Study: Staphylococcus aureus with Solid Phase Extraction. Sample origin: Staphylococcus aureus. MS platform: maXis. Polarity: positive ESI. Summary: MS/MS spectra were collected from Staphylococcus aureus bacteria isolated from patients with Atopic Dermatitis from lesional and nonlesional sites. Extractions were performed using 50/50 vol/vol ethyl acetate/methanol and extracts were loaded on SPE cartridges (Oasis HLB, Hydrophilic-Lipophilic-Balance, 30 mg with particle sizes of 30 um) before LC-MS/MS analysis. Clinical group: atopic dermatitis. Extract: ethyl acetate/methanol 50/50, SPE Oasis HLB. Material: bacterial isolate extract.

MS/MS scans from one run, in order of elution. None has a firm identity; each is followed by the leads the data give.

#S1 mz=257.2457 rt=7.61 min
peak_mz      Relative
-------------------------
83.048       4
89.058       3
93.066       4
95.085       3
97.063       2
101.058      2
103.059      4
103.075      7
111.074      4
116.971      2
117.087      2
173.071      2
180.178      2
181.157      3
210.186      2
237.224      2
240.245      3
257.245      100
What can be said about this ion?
Ion C16H33O2+, likely [M+H]+ of C16H32O2; structure open.

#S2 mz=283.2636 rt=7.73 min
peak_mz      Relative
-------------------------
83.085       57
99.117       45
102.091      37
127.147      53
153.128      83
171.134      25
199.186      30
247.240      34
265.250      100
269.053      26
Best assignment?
Tentative composition C18H35O2+.
Peak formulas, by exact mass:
83.085 C6H11+
99.117 C7H15+
127.147 C9H19+
153.128 C10H17O+
247.240 C18H31+ (2 H2O lost)
265.250 C18H33O+ (H2O lost)

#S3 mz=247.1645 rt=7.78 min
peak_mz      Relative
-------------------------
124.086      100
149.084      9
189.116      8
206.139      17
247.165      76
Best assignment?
Composition C12H19N6+; not identified further. A better scan would help confirm this.
Peak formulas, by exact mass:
124.086 C6H10N3+
206.139 C10H16N5+ (C2H3N lost)
247.165 C12H19N6+ precursor

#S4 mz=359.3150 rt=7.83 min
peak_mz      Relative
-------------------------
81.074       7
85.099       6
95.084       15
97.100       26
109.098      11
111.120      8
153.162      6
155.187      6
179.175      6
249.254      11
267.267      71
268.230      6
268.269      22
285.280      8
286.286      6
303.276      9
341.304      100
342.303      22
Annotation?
Probably MG 18:0, C21H42O4, as [M+H]+.
Peak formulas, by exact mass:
95.084 C7H11+
97.100 C7H13+
153.162 C11H21+
249.254 C18H33+
267.267 C18H35O+ (C3H8O3 lost)
285.280 C18H37O2+ (C3H6O2 lost)
341.304 C21H41O3+ (H2O lost)

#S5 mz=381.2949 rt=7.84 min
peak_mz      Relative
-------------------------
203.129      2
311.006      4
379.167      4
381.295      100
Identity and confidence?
Composition C21H42NaO4+; not identified further. Another ion of the same compound would help confirm this.

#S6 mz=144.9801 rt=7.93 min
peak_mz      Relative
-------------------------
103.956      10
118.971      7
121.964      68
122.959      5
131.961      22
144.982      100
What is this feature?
Probably not a sample metabolite as such: iron adduct ion, FeC3H7NO2+. A better scan would help confirm this.

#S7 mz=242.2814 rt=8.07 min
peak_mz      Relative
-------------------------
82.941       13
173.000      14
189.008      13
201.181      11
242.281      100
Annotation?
Tentative composition C16H36N+. A better scan would help confirm this.

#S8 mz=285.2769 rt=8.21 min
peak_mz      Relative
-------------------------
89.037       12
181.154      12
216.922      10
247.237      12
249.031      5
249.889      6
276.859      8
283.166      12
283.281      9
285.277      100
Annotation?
Tentative composition C18H37O2+. A better scan would help confirm this.

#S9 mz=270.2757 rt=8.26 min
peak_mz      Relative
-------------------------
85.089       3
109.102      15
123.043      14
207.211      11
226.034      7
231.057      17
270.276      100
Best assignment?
Tentative composition C17H36NO+. A better scan would help confirm this.

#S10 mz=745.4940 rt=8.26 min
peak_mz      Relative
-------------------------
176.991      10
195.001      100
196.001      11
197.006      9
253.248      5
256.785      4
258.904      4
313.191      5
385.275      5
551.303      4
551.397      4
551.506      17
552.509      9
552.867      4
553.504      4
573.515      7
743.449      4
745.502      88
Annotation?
Ion C38H75NaO10P+, likely [M+Na]+ of C38H75O10P; structure open. Likely class: Glycerophospholipids.
Peak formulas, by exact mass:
176.991 C3H7NaO5P+
385.275 C25H37O3+
551.506 C35H67O4+
745.502 C38H75NaO10P+ precursor

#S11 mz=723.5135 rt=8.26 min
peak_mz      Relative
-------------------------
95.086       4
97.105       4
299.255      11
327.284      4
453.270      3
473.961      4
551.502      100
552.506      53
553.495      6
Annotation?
Tentative composition C38H76O10P+.
Peak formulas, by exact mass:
95.086 C7H11+
299.255 C18H35O3+
551.502 C35H67O4+

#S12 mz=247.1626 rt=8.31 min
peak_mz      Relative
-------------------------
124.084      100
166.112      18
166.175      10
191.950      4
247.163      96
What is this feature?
Tentative composition C11H23N2O4+. A better scan would help confirm this.

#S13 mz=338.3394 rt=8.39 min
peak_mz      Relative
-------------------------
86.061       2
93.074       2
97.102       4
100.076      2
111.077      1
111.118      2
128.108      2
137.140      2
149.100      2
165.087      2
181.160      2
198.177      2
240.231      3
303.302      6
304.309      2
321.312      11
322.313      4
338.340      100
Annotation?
Probably FA 22:1 amide, C22H43NO, as [M+H]+.

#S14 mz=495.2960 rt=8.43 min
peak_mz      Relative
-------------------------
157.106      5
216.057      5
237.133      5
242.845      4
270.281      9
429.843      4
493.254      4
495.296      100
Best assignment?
Composition C29H45NaO3P+; not identified further. Another ion of the same compound would help confirm this.

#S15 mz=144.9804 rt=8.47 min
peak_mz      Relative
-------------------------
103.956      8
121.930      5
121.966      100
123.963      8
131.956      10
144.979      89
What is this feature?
Likely inorganic or metal-containing ion. A better scan would help confirm this.
